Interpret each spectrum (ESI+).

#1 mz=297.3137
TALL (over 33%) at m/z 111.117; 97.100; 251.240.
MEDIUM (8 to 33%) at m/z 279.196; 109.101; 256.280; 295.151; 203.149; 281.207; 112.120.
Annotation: Tentative composition C20H41O+. Some main peaks are unassigned, so the spectrum may be mixed. Eluted at 521 s.

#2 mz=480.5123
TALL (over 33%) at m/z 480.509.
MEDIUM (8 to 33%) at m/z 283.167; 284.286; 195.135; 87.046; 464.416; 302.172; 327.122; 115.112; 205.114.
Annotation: Tentative composition C32H66NO+. A better scan would help confirm this. Eluted at 554 s.

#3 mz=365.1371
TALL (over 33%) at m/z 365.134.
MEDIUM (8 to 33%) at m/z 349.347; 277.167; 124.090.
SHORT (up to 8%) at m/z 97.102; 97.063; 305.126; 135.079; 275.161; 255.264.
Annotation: Tentative composition C20H22NaO5+. A better scan would help confirm this. Eluted at 538 s.

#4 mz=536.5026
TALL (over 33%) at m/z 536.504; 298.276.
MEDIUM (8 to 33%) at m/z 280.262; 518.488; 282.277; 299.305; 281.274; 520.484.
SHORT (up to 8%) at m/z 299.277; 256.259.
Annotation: C34H66NO3+; most likely C34H65NO3 as [M+H]+. No structure assigned. Estimated probability 0.71. Eluted at 539 s.
Peak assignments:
- 280.262: C18H34NO+
- 282.277: C18H36NO+
- 298.276: C18H36NO2+
- 536.504: C34H66NO3+ (precursor)

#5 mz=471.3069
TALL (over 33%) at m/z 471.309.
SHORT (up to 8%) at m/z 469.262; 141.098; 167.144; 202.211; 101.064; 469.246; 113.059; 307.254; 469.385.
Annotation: Tentative composition C27H44NaO5+. Another ion of the same compound would help confirm this. Eluted at 527 s.

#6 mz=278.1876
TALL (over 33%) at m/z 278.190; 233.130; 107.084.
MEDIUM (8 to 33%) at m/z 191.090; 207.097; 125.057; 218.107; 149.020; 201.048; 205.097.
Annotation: Tentative composition C20H24N+. A better scan would help confirm this. Eluted at 528 s.

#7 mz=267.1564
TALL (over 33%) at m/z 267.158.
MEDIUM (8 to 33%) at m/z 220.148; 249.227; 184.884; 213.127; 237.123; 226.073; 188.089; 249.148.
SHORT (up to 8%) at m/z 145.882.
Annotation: Tentative composition C15H23O4+. A better scan would help confirm this. Eluted at 541 s.

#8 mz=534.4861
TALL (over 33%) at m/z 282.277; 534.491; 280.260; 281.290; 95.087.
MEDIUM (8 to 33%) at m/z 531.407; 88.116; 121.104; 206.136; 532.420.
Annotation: Tentative composition C34H64NO3+. Some main peaks are unassigned, so the spectrum may be mixed. Eluted at 520 s.

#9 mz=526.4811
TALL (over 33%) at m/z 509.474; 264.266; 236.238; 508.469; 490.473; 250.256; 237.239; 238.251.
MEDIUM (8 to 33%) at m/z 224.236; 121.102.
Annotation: Tentative composition C32H64NO4+. Some main peaks are unassigned, so the spectrum may be mixed. Eluted at 544 s.

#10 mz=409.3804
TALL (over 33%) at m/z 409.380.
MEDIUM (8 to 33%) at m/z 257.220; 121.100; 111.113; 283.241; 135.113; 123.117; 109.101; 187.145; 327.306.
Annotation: Tentative composition C30H49+. A better scan would help confirm this. Eluted at 554 s.

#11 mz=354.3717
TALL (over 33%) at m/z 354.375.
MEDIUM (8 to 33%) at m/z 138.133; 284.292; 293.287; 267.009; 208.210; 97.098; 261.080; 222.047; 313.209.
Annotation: Tentative composition C23H48NO+. A better scan would help confirm this. Some main peaks are unassigned, so the spectrum may be mixed. Eluted at 525 s.

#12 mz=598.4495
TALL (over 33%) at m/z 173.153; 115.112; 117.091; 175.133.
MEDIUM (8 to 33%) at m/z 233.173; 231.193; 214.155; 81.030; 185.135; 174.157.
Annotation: C30H64NO10+; most likely C30H60O10 as [M+NH4]+. No structure assigned. Estimated probability 0.76. Eluted at 535 s.
Peak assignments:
- 115.112: C7H15O+
- 117.091: C6H13O2+
- 173.153: C10H21O2+
- 175.133: C9H19O3+
- 231.193: C13H27O3+
- 233.173: C12H25O4+

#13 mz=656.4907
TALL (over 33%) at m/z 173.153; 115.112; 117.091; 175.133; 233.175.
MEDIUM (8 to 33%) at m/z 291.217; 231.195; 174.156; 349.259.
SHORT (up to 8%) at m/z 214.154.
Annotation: C33H70NO11+; most likely C33H66O11 as [M+NH4]+. No structure assigned. Estimated probability 0.86. Eluted at 555 s.
Peak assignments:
- 115.112: C7H15O+
- 117.091: C6H13O2+
- 173.153: C10H21O2+
- 175.133: C9H19O3+
- 231.195: C13H27O3+
- 233.175: C12H25O4+
- 291.217: C15H31O5+
- 349.259: C18H37O6+

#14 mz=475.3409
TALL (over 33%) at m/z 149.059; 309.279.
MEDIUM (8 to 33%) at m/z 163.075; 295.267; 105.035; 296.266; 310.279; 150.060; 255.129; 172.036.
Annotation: [M+H]+ of C29H46O5; a weak lead is 2-[2-[(Z)-octadec-9-enoyl]oxyethoxy]ethyl benzoate, CCCCCCCCC=CCCCCCCCC(=O)OCCOCCOC(=O)c1ccccc1 or something close to it. Estimated probability 0.57. Eluted at 530 s.
Peak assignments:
- 105.035: C7H5O+
- 149.059: C9H9O2+
- 163.075: C10H11O2+
- 309.279: C20H37O2+
Ranked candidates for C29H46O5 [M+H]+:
- 57% 2-[2-[(Z)-octadec-9-enoyl]oxyethoxy]ethyl benzoate, CCCCCCCCC=CCCCCCCCC(=O)OCCOCCOC(=O)c1ccccc1
- 43% other

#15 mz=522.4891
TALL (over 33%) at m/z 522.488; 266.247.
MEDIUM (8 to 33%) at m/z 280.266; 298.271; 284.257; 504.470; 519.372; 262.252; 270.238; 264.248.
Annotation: Tentative composition C33H64NO3+. A better scan would help confirm this. Eluted at 524 s.

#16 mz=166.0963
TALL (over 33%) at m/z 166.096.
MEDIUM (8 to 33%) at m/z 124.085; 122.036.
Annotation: Tentative composition C8H12N3O+. A better scan would help confirm this. Eluted at 540 s.

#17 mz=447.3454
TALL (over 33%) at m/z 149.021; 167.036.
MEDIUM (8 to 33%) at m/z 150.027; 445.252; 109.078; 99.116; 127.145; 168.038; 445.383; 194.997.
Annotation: C28H47O4+; most likely C28H46O4 as [M+H]+. No structure assigned. Some main peaks are unassigned, so the spectrum may be mixed. Eluted at 557 s.

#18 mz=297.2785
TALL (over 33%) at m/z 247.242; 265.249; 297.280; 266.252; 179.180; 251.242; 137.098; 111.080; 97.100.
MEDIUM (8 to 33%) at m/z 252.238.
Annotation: C19H37O2+; most likely C19H36O2 as [M+H]+. No structure assigned. Some main peaks are unassigned, so the spectrum may be mixed. Eluted at 520 s.

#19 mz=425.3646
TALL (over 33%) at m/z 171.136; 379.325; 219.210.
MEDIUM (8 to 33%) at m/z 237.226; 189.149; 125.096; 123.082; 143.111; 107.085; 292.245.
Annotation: Tentative composition C26H49O4+. A better scan would help confirm this. Some main peaks are unassigned, so the spectrum may be mixed. Eluted at 542 s.

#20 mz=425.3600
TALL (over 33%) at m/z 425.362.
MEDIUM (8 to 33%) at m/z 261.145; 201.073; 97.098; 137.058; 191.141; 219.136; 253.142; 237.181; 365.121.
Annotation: Tentative composition C26H49O4+. A better scan would help confirm this. Eluted at 520 s.

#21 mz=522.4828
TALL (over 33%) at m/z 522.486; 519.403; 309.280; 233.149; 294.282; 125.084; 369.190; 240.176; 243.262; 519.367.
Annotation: Tentative composition C33H64NO3+. A better scan would help confirm this. Some main peaks are unassigned, so the spectrum may be mixed. Eluted at 522 s.

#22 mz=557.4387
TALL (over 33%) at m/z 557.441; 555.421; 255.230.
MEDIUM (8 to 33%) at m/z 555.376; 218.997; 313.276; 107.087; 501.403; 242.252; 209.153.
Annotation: Tentative composition C30H62NaO7+. Another ion of the same compound would help confirm this. Eluted at 517 s.

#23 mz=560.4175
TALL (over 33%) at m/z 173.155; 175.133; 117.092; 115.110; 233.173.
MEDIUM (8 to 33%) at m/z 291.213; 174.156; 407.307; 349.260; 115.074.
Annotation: By mass alone: 173.155 C10H21O2+. Eluted at 525 s.

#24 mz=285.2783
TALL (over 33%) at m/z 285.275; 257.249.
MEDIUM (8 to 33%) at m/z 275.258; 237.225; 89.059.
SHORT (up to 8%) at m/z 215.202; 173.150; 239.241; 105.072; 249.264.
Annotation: Neutral losses: C2H4 to 257.249. By mass alone: 89.059 C4H9O2+. Formula candidates: C18H37O2+ (score 0.26, explains 29%). Eluted at 528 s.

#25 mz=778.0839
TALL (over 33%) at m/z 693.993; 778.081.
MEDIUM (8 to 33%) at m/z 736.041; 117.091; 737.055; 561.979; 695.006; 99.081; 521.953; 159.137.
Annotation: Neutral losses: C3H6 to 736.041. By mass alone: 99.081 C6H11O+. Eluted at 531 s.

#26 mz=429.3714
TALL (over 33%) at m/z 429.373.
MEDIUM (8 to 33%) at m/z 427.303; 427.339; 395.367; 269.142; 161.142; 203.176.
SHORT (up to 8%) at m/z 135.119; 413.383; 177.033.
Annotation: Tentative composition C29H49O2+. Eluted at 520 s.

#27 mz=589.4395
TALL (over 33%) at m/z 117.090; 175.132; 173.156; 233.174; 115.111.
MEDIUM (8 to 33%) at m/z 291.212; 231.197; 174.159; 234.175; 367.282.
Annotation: No annotation. Eluted at 536 s.

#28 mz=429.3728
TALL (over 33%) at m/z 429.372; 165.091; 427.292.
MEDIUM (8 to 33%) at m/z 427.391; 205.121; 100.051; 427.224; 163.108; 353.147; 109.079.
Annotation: Tentative composition C29H49O2+. Eluted at 551 s.

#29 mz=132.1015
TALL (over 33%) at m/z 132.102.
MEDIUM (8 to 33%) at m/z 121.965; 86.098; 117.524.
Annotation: Tentative composition C6H14NO2+. A better scan would help confirm this. Eluted at 537 s.

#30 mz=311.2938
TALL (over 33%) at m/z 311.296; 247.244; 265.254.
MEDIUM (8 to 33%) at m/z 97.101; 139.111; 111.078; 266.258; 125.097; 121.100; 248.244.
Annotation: Composition C20H39O2+; not identified further. Eluted at 532 s.

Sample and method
Organism: Homo sapiens
Mass spectrometer: maXis
Preparation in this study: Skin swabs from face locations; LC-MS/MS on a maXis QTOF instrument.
Sample metadata: time: end of washout, week 4; material: facial skin swab; treatment: no cleanser (washout, water only)
Dataset: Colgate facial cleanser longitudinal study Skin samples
Tags: Facial cleanser, skin, temporal
Repository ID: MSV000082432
